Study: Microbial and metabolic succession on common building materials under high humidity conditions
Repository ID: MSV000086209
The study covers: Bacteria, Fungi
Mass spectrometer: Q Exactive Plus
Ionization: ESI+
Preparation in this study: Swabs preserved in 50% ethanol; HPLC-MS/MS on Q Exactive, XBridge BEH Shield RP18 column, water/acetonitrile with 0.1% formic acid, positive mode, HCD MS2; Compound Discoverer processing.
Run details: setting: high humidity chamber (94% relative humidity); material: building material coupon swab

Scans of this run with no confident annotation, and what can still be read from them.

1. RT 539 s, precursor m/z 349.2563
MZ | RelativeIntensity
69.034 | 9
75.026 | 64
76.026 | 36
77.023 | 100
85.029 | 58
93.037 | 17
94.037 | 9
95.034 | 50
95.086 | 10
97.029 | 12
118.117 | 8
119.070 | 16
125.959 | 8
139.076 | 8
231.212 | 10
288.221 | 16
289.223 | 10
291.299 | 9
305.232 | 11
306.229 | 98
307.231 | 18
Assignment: Ion formula probably C18H37O6+.

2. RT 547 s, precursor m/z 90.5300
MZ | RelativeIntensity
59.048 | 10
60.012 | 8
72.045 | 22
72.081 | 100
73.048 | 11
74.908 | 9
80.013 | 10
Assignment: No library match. No confident formula.

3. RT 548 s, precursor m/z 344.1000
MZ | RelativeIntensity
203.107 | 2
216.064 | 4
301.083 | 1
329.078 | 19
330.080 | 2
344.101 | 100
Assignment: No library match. Tentative formulas, best first: C14H19ClN3O5+ (74% of fragment height).

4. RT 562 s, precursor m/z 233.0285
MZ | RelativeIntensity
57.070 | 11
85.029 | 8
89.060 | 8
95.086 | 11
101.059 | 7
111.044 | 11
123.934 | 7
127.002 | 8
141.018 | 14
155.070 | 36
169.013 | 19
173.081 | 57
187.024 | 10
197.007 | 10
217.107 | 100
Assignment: C8H9O8+; most likely C8H8O8 as [M+H]+. No structure assigned. Some main peaks are unassigned, so the spectrum may be mixed.

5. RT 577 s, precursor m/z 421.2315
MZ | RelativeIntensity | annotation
83.925 | 4 | 
95.086 | 7 | C7H11+
140.037 | 28 | 
146.981 | 100 | C2H5NaO4P+
171.138 | 7 | C10H19O2+
197.008 | 8 | 
203.044 | 8 | C6H13NaO4P+
215.018 | 22 | 
221.054 | 40 | C6H15NaO5P+
233.028 | 11 | 
321.141 | 86 | 
404.285 | 6 | 
421.232 | 84 | C18H39NaO7P+ (precursor)
Assignment: Tentatively Tri(butoxyethyl)phosphate, CCCCOCCOP(=O)(OCCOCCCC)OCCOCCCC (C18H39O7P, [M+Na]+). Likely class: Organic phosphoric acids and derivatives. (p = 0.51).
Candidates for C18H39O7P [M+Na]+, with the chance of each: 0.56 Tri(butoxyethyl)phosphate, CCCCOCCOP(=O)(OCCOCCCC)OCCOCCCC; 0.44 not listed

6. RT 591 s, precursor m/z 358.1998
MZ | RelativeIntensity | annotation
55.055 | 14 | C4H7+
57.070 | 14 | C4H9+
67.055 | 38 | C5H7+
69.070 | 51 | C5H9+
79.055 | 13 | C6H7+
81.070 | 80 | C6H9+
83.086 | 44 | C6H11+
93.070 | 38 | C7H9+
95.086 | 97 | C7H11+
97.101 | 44 | C7H13+
107.086 | 13 | C8H11+
109.101 | 45 | C8H13+
121.101 | 59 | C9H13+
135.080 | 14 | C9H11O+
135.116 | 64 | C10H15+
149.132 | 16 | C11H17+
161.096 | 17 | C11H13O+
191.106 | 100 | C12H15O2+
192.110 | 13 | 
247.242 | 41 | 
265.253 | 29 | 
339.288 | 13 | 
Assignment: Ion formula probably C21H28NO4+. (p = 0.89)

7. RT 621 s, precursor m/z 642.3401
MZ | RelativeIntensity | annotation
75.026 | 10 | 
107.049 | 11 | C7H7O+
133.064 | 10 | C9H9O+
135.080 | 90 | C9H11O+
149.023 | 13 | C8H5O3+
161.096 | 7 | C11H13O+
173.096 | 13 | C12H13O+
191.106 | 100 | C12H15O2+
192.110 | 7 | 
286.218 | 6 | 
304.229 | 8 | 
Assignment: Tentatively CC(C)(c1ccc(OCC(O)COc2ccc(C(C)(C)c3ccc(OCC4CO4)cc3)cc2)cc1)c1ccc(OCC2CO2)cc1 (C39H44O7, [M+NH4]+). Likely class: Benzene and substituted derivatives. (p = 0.68).
Candidates for C39H44O7 [M+NH4]+, with the chance of each: 0.68 CC(C)(c1ccc(OCC(O)COc2ccc(C(C)(C)c3ccc(OCC4CO4)cc3)cc2)cc1)c1ccc(OCC2CO2)cc1; 0.32 not listed

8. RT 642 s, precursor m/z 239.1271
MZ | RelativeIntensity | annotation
50.639 | 5 | 
58.335 | 4 | 
58.360 | 4 | 
59.050 | 34 | C3H7O+
89.499 | 5 | 
98.420 | 5 | 
105.034 | 100 | C7H5O+
106.173 | 5 | 
111.689 | 5 | 
163.075 | 56 | C10H11O2+ (loss of C3H8O2)
Assignment: C13H19O4+; most likely C13H18O4 as [M+H]+. No structure assigned. Likely class: Benzene and substituted derivatives. (p = 0.99)
